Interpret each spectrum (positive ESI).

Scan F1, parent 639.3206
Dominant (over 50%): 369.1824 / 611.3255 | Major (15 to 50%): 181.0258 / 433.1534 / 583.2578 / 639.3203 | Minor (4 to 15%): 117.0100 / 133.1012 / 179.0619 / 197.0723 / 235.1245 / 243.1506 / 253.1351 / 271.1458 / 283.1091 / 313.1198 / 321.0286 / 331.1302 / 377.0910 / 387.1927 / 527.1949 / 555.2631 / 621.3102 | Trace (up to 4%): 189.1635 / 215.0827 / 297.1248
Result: Precursor loses CO to 611.3255, C4H8 to 583.2578. Low-mass fragments fit 133.1012 C10H13+. No formula scored well. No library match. Observed at 20.6 min.

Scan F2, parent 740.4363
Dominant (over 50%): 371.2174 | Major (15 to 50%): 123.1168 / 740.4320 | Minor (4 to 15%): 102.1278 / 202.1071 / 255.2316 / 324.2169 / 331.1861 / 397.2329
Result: Low-mass fragments fit 123.1168 C9H15+, 102.1278 C6H16N+. Candidate ion formulas, none certain: C40H63NNaO10+ 0.10. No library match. Observed at 20.6 min.

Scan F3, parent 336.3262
Dominant (over 50%): 301.2887 [C22H37+ (loss of H2O + NH3)] / 319.2995 [C22H39O+ (loss of NH3)] / 336.3258 [precursor] | Major (15 to 50%): 95.0856 [C7H11+] / 97.1013 [C7H13+] / 109.1012 [C8H13+] / 111.1169 [C8H15+] / 114.0914 [C6H12NO+] / 121.1012 [C9H13+] / 123.1169 [C9H15+] / 128.1070 [C7H14NO+] / 133.1012 [C10H13+] / 135.1168 [C10H15+] / 137.1324 [C10H17+] / 147.1168 [C11H15+] / 149.1324 [C11H17+] / 161.1324 [C12H17+] / 175.1479 [C13H19+] | Minor (4 to 15%): 100.0758 [C5H10NO+] / 107.0856 [C8H11+] / 111.0805 [C7H11O+] / 119.0855 [C9H11+] / 142.1225 [C8H16NO+] / 151.1481 [C11H19+] / 156.1384 [C9H18NO+] / 163.1481 [C12H19+] / 189.1636 / 205.1948 [C15H25+]
Result: A weak lead: FA 22:2 amide, C22H41NO, [M+H]+. Observed at 20.6 min.

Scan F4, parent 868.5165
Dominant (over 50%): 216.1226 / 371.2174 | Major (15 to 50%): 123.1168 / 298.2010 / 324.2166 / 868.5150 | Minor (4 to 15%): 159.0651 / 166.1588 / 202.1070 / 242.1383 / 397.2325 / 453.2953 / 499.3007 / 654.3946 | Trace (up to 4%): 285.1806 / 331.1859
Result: Low-mass fragments fit 166.1588 C11H20N+, 123.1168 C9H15+. No formula scored well. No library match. Observed at 20.7 min.

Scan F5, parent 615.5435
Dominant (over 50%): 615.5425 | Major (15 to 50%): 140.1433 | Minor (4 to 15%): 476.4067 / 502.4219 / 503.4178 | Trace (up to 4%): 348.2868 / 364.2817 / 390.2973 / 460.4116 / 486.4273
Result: Likely inorganic or metal-containing ion. This scan alone may not settle the call. Observed at 20.8 min.

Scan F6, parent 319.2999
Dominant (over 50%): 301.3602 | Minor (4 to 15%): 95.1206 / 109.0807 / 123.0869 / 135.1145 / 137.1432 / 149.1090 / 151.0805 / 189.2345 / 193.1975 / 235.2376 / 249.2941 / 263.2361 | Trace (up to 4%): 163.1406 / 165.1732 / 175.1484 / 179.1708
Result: Ion formula C22H39O+; adduct and structure open. This scan alone may not settle the call. Some main peaks are unassigned, so the spectrum may be mixed. Observed at 20.9 min.

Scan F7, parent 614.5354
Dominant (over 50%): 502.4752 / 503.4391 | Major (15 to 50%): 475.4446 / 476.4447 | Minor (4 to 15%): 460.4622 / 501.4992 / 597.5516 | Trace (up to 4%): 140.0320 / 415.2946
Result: Likely inorganic or metal-containing ion. This scan alone may not settle the call. Observed at 21.0 min.

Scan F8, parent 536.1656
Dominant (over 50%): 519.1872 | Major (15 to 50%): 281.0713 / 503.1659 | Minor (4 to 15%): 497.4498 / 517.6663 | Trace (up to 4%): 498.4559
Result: Likely siloxane background ion. This scan alone may not settle the call. Observed at 21.1 min.

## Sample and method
Organism or sample type: Homo sapiens
MS platform: LTQ Orbitrap Velos
Run details: material: primary lung fibroblasts; treatment: icMERS-CoV infection; time: 48 h; method: lipidomics LC-MS/MS, HSST3 column, positive mode
Study: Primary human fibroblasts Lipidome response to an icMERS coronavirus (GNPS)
